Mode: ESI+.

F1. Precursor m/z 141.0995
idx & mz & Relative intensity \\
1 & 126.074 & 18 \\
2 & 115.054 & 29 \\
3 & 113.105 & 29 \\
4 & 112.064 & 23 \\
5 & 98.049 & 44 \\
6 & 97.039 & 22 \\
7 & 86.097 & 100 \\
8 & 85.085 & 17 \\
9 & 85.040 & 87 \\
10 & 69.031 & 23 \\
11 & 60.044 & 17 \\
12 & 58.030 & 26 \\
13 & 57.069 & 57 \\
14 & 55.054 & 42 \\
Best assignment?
Mass differences fit CO to 113.105. By mass alone: 86.097 C5H12N+, 60.044 C2H6NO+, 57.069 C4H9+. tR 0.7 min.

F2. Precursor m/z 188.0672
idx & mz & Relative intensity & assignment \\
1 & 118.065 & 28 & C8H8N+ (CH3NaO2 lost) \\
2 & 117.055 & 100 &  \\
3 & 115.053 & 71 &  \\
4 & 104.054 & 24 &  \\
5 & 103.054 & 27 & C8H7+ (CH4NNaO2 lost) \\
6 & 91.053 & 46 &  \\
7 & 90.045 & 31 &  \\
8 & 84.075 & 25 &  \\
9 & 79.052 & 41 &  \\
10 & 77.038 & 60 & C6H5+ (C3H6NNaO2 lost) \\
11 & 65.036 & 65 &  \\
12 & 60.077 & 28 &  \\
13 & 55.016 & 23 &  \\
14 & 53.038 & 24 & C4H5+ (C5H6NNaO2 lost) \\
What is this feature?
Tentative composition C9H11NNaO2+. (p = 0.66). tR 0.8 min.
Candidates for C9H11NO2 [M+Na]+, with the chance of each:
4-Hydroxy-1-(3-pyridinyl)-1-butanone, O=C(CCCO)c1cccnc1 8%
phenyl-Alanine, CC(Nc1ccccc1)C(=O)O 3%
none of these 89%

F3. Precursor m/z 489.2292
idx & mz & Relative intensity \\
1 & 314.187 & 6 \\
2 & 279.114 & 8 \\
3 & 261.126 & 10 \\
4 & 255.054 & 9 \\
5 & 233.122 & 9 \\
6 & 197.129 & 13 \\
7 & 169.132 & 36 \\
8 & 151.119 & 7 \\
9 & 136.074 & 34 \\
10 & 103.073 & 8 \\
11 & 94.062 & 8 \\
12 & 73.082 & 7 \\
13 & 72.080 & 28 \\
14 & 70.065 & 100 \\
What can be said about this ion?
By mass alone: 72.080 C4H10N+, 70.065 C4H8N+. tR 1.2 min.

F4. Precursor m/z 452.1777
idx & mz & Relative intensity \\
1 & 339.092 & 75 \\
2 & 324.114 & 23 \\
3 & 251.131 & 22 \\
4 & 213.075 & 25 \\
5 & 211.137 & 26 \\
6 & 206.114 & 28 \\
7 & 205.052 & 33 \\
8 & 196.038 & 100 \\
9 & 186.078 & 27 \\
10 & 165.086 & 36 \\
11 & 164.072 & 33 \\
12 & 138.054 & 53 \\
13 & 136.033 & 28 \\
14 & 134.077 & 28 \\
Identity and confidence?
No annotation. tR 1.5 min.

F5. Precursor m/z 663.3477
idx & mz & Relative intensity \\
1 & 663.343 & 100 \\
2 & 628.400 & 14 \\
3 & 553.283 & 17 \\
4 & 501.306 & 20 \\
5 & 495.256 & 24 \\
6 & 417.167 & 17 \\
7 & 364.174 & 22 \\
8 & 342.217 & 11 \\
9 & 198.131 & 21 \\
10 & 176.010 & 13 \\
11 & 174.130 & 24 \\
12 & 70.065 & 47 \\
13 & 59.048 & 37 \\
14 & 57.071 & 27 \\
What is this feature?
By mass alone: 70.065 C4H8N+, 59.048 C3H7O+, 57.071 C4H9+. tR 2.1 min.

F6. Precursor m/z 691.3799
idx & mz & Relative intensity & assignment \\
1 & 691.387 & 100 & C32H60NaO14+ precursor \\
2 & 590.294 & 4 &  \\
3 & 551.494 & 4 &  \\
4 & 537.303 & 3 & C29H45O9+ (C3H15NaO5 lost) \\
5 & 529.334 & 4 &  \\
6 & 455.082 & 4 &  \\
7 & 451.213 & 3 &  \\
8 & 451.141 & 5 & C16H28NaO13+ \\
9 & 397.144 & 4 &  \\
10 & 357.145 & 8 &  \\
11 & 305.208 & 5 &  \\
12 & 275.200 & 3 & C18H27O2+ \\
13 & 181.051 & 5 &  \\
14 & 179.126 & 4 & C8H19O4+ \\
Annotation?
Tentative composition C32H60NaO14+. tR 2.2 min.

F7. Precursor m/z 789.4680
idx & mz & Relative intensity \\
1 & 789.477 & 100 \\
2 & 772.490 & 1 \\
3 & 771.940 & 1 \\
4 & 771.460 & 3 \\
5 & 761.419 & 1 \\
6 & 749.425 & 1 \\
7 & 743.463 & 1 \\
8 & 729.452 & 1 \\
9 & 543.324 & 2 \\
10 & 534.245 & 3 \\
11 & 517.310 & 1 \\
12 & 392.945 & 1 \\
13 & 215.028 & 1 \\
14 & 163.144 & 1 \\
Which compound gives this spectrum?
Mass differences fit H2O to 771.460, CH2O2 to 743.463, C2H4O2 to 729.452. tR 3.0 min.

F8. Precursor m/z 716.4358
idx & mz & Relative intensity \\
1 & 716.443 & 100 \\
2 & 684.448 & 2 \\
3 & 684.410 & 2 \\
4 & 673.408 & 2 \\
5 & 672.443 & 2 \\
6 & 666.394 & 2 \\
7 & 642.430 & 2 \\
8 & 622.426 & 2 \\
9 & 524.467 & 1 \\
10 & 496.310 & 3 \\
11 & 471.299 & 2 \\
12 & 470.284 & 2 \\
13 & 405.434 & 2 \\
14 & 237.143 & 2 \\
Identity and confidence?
Mass differences fit CH4O to 684.410, CO2 to 672.443. tR 3.0 min.

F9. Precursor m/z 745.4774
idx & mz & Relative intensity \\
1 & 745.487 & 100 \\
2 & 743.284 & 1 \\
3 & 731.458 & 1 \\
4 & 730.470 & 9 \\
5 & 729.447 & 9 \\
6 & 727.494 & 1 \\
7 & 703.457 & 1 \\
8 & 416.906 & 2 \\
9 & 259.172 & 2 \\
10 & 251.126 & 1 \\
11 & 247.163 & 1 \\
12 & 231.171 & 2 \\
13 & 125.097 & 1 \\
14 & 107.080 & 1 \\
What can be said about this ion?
By mass alone: 125.097 C8H13O+, 107.080 C3H11N2O2+. tR 3.3 min.

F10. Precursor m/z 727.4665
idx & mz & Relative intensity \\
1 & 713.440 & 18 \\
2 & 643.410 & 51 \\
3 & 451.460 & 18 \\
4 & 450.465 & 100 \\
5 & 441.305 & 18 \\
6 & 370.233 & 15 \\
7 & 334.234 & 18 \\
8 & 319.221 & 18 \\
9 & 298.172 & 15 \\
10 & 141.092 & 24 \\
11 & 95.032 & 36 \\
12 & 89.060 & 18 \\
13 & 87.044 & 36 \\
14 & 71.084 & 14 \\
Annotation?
By mass alone: 89.060 C4H9O2+, 87.044 C4H7O2+, 71.084 C5H11+. tR 3.5 min.

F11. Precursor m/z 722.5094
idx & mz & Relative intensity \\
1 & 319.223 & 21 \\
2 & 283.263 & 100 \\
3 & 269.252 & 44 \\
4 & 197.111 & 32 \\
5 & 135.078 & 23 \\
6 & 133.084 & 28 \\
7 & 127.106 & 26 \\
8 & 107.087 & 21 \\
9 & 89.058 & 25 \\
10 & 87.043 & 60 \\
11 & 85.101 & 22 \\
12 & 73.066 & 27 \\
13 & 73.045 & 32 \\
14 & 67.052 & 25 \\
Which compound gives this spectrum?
By mass alone: 89.058 C4H9O2+, 87.043 C4H7O2+, 85.101 C6H13+, 73.066 C4H9O+. tR 3.5 min.

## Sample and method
Organism or sample type: Antarctic bacteria
Acquired on: Agilent QTOF
Preparation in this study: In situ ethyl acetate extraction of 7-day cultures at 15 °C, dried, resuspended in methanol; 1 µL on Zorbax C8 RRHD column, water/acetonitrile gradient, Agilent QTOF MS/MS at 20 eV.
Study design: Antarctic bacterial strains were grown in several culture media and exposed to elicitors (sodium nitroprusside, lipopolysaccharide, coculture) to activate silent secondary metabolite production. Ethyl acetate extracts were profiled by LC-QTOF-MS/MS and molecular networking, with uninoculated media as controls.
Sample metadata: treatment: untreated control; medium: SBD
Study: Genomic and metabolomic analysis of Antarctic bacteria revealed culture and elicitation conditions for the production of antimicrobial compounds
